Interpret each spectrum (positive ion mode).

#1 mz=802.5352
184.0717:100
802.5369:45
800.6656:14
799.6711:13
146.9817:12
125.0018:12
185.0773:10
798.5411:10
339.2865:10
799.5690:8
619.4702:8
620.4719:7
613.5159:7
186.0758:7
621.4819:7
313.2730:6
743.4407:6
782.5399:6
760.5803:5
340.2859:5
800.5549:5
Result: Ion formula probably C46H77NO8P+. RT 12.3 min.
Peak formulas, by exact mass: 313.2730 = C19H37O3+; 339.2865 = C21H39O3+; 340.2859 = C20H38NO3+; 802.5369 = C46H77NO8P+ (precursor)

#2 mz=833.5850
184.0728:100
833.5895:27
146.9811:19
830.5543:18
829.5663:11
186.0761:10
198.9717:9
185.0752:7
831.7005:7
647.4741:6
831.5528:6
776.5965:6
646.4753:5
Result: A weak lead: PC 40:7, C48H82NO8P, [M+H]+. The selected precursor is its M+1 isotope peak. RT 12.7 min.

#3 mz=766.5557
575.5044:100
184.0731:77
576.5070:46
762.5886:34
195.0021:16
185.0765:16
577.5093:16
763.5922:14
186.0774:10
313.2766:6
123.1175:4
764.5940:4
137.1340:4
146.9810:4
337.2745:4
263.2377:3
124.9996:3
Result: Ion formula probably C40H81NO10P+. Class: Glycerophospholipids. A better scan would help confirm this. RT 12.2 min.
Peak formulas, by exact mass: 123.1175 = C9H15+; 575.5044 = C37H67O4+

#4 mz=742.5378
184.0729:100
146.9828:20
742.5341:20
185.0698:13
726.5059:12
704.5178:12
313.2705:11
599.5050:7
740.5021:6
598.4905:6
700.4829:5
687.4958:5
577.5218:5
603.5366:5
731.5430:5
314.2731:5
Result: C41H77NO8P+; most likely C41H76NO8P as [M+H]+. No structure assigned. RT 12.5 min.
Peak formulas, by exact mass: 313.2705 = C19H37O3+; 577.5218 = C37H69O4+; 598.4905 = C35H69NO4P+; 599.5050 = C39H67O4+; 603.5366 = C39H71O4+; 687.4958 = C38H72O8P+; 704.5178 = C38H75NO8P+; 726.5059 = C40H73NO8P+; 742.5341 = C41H77NO8P+ (precursor)

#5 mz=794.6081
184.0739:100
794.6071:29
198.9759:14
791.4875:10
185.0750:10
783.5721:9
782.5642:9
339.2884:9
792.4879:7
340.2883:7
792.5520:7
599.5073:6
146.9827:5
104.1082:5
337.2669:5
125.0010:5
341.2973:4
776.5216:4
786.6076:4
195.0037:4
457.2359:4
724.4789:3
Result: C46H85NO7P+; most likely C46H84NO7P as [M+H]+. No structure assigned. Class: Glycerophospholipids. RT 12.2 min.
Peak formulas, by exact mass: 104.1082 = C5H14NO+; 339.2884 = C21H39O3+; 599.5073 = C39H67O4+; 794.6071 = C46H85NO7P+ (precursor)

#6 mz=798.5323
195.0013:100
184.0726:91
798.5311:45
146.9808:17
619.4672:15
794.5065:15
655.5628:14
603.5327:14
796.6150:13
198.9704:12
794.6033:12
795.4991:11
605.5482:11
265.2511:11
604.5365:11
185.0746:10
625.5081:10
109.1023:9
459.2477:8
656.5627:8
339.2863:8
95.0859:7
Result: Formula: undetermined. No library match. RT 12.8 min.

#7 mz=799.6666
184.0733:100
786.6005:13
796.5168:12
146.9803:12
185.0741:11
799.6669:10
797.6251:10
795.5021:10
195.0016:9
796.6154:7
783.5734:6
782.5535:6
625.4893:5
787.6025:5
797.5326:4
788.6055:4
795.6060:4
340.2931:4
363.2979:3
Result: Probably SM 41:2;O2, C46H91N2O6P, as [M+H]+. RT 12.3 min.
Peak formulas, by exact mass: 625.4893 = C37H70O5P+; 799.6669 = C46H92N2O6P+ (precursor)

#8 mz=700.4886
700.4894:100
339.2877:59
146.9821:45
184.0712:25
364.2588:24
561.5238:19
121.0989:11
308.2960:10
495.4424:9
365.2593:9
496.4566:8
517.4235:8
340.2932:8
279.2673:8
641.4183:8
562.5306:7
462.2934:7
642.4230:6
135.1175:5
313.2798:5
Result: C38H71NO8P+; most likely C38H70NO8P as [M+H]+. No structure assigned. Class: Glycerophospholipids. A better scan would help confirm this. RT 12.1 min.
Peak formulas, by exact mass: 135.1175 = C10H15+; 279.2673 = C19H35O+; 308.2960 = C20H38NO+; 339.2877 = C21H39O3+; 364.2588 = C18H39NO4P+; 462.2934 = C23H45NO6P+; 495.4424 = C31H59O4+; 517.4235 = C33H57O4+; 561.5238 = C37H69O3+; 641.4183 = C35H62O8P+; 700.4894 = C38H71NO8P+ (precursor)

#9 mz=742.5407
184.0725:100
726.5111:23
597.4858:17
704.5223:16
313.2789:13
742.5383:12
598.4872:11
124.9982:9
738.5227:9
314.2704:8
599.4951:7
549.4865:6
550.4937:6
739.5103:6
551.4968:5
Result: Ion formula probably C41H77NO8P+. RT 12.3 min.
Peak formulas, by exact mass: 314.2704 = C18H36NO3+; 549.4865 = C35H65O4+; 704.5223 = C38H75NO8P+; 726.5111 = C40H73NO8P+; 742.5383 = C41H77NO8P+ (precursor)

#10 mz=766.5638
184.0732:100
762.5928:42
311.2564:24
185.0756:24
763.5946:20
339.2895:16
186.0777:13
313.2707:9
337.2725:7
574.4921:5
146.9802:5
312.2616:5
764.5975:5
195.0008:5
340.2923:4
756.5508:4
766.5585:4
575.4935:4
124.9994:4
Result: C40H81NO10P+; most likely C40H80NO10P as [M+H]+. No structure assigned. Class: Glycerophospholipids. A better scan would help confirm this. RT 11.9 min.
Peak formulas, by exact mass: 311.2564 = C19H35O3+; 313.2707 = C19H37O3+; 337.2725 = C21H37O3+; 339.2895 = C21H39O3+; 574.4921 = C33H69NO4P+; 766.5585 = C40H81NO10P+ (precursor)

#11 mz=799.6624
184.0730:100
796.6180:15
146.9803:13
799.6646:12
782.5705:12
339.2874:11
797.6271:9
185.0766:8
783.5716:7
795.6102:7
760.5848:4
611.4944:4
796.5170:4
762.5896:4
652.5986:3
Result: Probably SM 41:2;O2, C46H91N2O6P, as [M+H]+. A better scan would help confirm this. RT 11.9 min.
Peak formulas, by exact mass: 339.2874 = C21H39O3+; 799.6646 = C46H92N2O6P+ (precursor)

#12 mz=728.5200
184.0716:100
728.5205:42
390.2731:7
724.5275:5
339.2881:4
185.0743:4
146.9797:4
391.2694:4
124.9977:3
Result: C40H75NO8P+; most likely C40H74NO8P as [M+H]+. No structure assigned. Class: Glycerophospholipids. RT 12.1 min.
Peak formulas, by exact mass: 339.2881 = C21H39O3+; 390.2731 = C20H41NO4P+

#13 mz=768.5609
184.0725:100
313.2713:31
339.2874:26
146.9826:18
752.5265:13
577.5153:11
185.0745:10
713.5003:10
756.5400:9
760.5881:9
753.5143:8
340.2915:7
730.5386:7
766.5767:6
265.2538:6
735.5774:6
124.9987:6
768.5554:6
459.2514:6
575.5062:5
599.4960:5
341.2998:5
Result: Ion formula probably C43H79NO8P+. RT 12.6 min.
Peak formulas, by exact mass: 265.2538 = C18H33O+; 313.2713 = C19H37O3+; 339.2874 = C21H39O3+; 459.2514 = C23H40O7P+; 575.5062 = C37H67O4+; 730.5386 = C40H77NO8P+; 752.5265 = C42H75NO8P+; 768.5554 = C43H79NO8P+ (precursor)

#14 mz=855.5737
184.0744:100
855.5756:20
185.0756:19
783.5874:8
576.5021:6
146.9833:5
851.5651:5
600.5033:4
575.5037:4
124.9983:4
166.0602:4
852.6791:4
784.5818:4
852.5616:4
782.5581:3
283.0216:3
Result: Probably PC 42:10, C50H80NO8P, as [M+H]+. The selected precursor is its M+1 isotope peak. RT 12.0 min.

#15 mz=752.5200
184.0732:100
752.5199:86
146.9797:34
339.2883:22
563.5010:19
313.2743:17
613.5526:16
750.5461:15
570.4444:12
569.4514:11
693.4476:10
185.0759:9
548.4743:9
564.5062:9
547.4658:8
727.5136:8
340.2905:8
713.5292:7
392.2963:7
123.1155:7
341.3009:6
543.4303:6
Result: Ion formula probably C40H76NNaO8P+. Class: Glycerophospholipids. RT 12.5 min.
Peak formulas, by exact mass: 313.2743 = C19H37O3+; 613.5526 = C39H74NaO3+; 693.4476 = C37H67NaO8P+; 752.5199 = C40H76NNaO8P+ (precursor)

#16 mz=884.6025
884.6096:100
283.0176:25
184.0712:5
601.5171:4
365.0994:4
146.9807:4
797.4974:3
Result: Probably Hex2Cer 34:1;O2, C46H87NO13, as [M+Na]+. A better scan would help confirm this. RT 11.9 min.
Peak formulas, by exact mass: 797.4974 = C41H74NaO13+; 884.6096 = C46H87NNaO13+ (precursor)

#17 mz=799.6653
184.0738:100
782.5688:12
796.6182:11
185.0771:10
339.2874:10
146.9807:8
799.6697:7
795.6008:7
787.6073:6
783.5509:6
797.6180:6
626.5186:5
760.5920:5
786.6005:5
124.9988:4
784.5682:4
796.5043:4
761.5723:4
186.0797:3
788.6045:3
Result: Probably SM 41:2;O2, C46H91N2O6P, as [M+H]+. A better scan would help confirm this. RT 12.2 min.
Peak formulas, by exact mass: 339.2874 = C21H39O3+; 799.6697 = C46H92N2O6P+ (precursor)

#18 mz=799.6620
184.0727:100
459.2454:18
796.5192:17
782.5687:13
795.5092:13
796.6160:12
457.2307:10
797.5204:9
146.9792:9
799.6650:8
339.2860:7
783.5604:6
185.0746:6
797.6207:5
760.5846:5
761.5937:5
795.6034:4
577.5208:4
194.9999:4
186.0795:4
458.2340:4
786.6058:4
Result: Probably SM 41:2;O2, C46H91N2O6P, as [M+H]+. A better scan would help confirm this. RT 12.0 min.
Peak formulas, by exact mass: 339.2860 = C21H39O3+; 799.6650 = C46H92N2O6P+ (precursor)

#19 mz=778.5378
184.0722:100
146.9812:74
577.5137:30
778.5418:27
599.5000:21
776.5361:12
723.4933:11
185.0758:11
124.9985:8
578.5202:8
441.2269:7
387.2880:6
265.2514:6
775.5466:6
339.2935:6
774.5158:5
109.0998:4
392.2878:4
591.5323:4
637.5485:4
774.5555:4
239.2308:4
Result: A weak lead: PC 36:6, C44H76NO8P, [M+H]+. A better scan would help confirm this. RT 11.8 min.
Peak formulas, by exact mass: 109.0998 = C8H13+; 265.2514 = C18H33O+; 387.2880 = C25H39O3+; 591.5323 = C38H71O4+; 723.4933 = C41H72O8P+

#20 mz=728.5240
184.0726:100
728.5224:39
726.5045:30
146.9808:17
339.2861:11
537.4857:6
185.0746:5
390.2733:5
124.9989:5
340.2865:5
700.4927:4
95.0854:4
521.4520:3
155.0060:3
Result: C40H75NO8P+; most likely C40H74NO8P as [M+H]+. No structure assigned. Class: Glycerophospholipids. RT 12.2 min.
Peak formulas, by exact mass: 339.2861 = C21H39O3+; 390.2733 = C20H41NO4P+; 537.4857 = C34H65O4+; 700.4927 = C38H71NO8P+; 728.5224 = C40H75NO8P+ (precursor)

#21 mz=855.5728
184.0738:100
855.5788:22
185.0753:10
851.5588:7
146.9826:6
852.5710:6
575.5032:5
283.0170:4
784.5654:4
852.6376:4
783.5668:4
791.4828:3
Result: Probably PC 42:10, C50H80NO8P, as [M+H]+. The selected precursor is its M+1 isotope peak. RT 12.0 min.

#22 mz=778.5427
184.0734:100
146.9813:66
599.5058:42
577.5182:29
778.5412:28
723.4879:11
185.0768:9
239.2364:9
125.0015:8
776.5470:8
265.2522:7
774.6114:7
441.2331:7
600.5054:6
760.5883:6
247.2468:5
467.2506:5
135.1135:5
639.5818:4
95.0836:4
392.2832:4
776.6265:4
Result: A weak lead: PC 36:6, C44H76NO8P, [M+H]+. A better scan would help confirm this. RT 11.8 min.
Peak formulas, by exact mass: 239.2364 = C16H31O+; 265.2522 = C18H33O+; 577.5182 = C37H69O4+; 599.5058 = C39H67O4+; 600.5054 = C35H71NO4P+; 723.4879 = C41H72O8P+; 778.5412 = C44H77NO8P+ (precursor)

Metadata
Source: Homo sapiens
Mass spectrometer: maXis
Sample metadata: extract: ethyl acetate:methanol:water 2:2:1; material: lung tissue; clinical group: cystic fibrosis
Project: Cystic Fibrosis Human lung tissue
